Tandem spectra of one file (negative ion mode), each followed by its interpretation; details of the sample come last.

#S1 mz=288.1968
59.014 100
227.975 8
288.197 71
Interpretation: Tentatively Caramiphen, CCN(CC)CCOC(=O)C1(c2ccccc2)CCCC1 (C18H27NO2, [M-H]-). Confidence 0.60. The spectrum may be mixed. Elutes at 52 s. Energy setting: 30.
Annotated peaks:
- 288.197 precursor
- 59.014 C2H3O2-
Structure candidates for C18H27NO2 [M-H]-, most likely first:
- 0.60 Caramiphen, CCN(CC)CCOC(=O)C1(c2ccccc2)CCCC1
- 0.40 something else

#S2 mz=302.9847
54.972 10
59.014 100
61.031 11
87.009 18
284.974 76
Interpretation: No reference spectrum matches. Tentative formulas, best first: C10H8ClN2O5S- 0.22. Precursor loses H2O to 284.974. The spectrum may be mixed. Elutes at 52 s. Energy setting: 30.

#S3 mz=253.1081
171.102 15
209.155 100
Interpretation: Ion formula probably C13H17O5-. This ion alone may not settle the call. The spectrum may be mixed. Elutes at 52 s. Energy setting: 30.

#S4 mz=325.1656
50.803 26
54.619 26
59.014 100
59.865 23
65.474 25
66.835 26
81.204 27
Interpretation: Ion formula probably C17H25O6-. This scan alone may not settle the call. The spectrum may be mixed. Elutes at 52 s. Energy setting: 30.

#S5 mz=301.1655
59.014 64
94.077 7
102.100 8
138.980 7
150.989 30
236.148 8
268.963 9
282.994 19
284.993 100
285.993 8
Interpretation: Ion formula probably C15H25O6-. The spectrum may be mixed. Elutes at 53 s. Energy setting: 30.

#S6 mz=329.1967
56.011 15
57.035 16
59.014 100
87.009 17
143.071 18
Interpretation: Ion formula probably C17H29O6-. Confidence 0.62. The spectrum may be mixed. Elutes at 53 s. Energy setting: 30.
Annotated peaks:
- 143.071 C7H11O3- (loss of C10H18O3)
- 87.009 C3H3O3-
- 59.014 C2H3O2-
- 57.035 C3H5O-

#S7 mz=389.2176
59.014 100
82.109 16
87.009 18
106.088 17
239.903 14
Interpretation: Ion formula probably C19H33O8-. Confidence 0.90. The spectrum may be mixed. Elutes at 53 s. Energy setting: 30.
Annotated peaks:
- 87.009 C3H3O3-
- 59.014 C2H3O2-

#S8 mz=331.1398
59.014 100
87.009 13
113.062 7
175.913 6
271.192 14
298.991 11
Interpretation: Ion formula probably C15H23O8-. Confidence 0.53. The spectrum may be mixed. Elutes at 53 s. Energy setting: 30.
Annotated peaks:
- 87.009 C3H3O3-
- 59.014 C2H3O2-

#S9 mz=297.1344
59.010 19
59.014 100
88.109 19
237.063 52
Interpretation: Composition C15H21O6-; not identified further. This scan alone may not settle the call. Confidence 0.97. The spectrum may be mixed. Elutes at 54 s. Energy setting: 30.
Annotated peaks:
- 59.014 C2H3O2-

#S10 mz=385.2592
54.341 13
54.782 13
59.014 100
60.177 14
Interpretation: Composition C21H37O6-; not identified further. This scan alone may not settle the call. Confidence 0.96. The spectrum may be mixed. Elutes at 54 s. Energy setting: 30.
Annotated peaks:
- 59.014 C2H3O2-

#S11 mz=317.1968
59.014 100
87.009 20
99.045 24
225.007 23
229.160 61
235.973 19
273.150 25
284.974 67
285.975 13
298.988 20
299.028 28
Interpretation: Ion formula probably C16H29O6-. The spectrum may be mixed. Elutes at 54 s. Energy setting: 30.

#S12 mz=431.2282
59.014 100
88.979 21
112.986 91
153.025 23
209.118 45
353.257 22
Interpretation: Ion formula probably C21H35O9-. This scan alone may not settle the call. Much of the strong signal is not assigned to this ion. The spectrum may be mixed. Elutes at 54 s. Energy setting: 30.

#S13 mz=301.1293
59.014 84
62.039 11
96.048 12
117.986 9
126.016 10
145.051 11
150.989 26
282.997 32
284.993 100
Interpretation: Ion formula probably C14H21O7-. This scan alone may not settle the call. The spectrum may be mixed. Elutes at 54 s. Energy setting: 30.

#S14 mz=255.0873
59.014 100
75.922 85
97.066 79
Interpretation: Ion C12H15O6-, likely [M-H]- of C12H16O6; structure open. Confidence 0.71. The spectrum may be mixed. Elutes at 54 s. Energy setting: 30.
Annotated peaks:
- 97.066 C6H9O- (loss of C6H6O5)
- 59.014 C2H3O2- (loss of C10H12O4)

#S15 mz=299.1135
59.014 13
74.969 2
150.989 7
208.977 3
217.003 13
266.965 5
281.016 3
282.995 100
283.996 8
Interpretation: Ion formula probably C14H19O7-. This ion alone may not settle the call. The spectrum may be mixed. Elutes at 54 s. Energy setting: 30.

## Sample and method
Sample origin: Caenorhabditis elegans
Mass spectrometer: Thermo Orbitrap ID-X Tribrid
Preparation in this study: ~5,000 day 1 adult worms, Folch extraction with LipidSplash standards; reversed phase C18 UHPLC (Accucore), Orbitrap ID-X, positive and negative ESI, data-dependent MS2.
Material: whole worms (day 1 adults)
Medium: NGM plates with OP50, 51 mM NaCl
Method: negative mode lipidomics, C18
Genotype: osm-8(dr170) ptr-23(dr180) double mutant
Time: day 1 adult
Study: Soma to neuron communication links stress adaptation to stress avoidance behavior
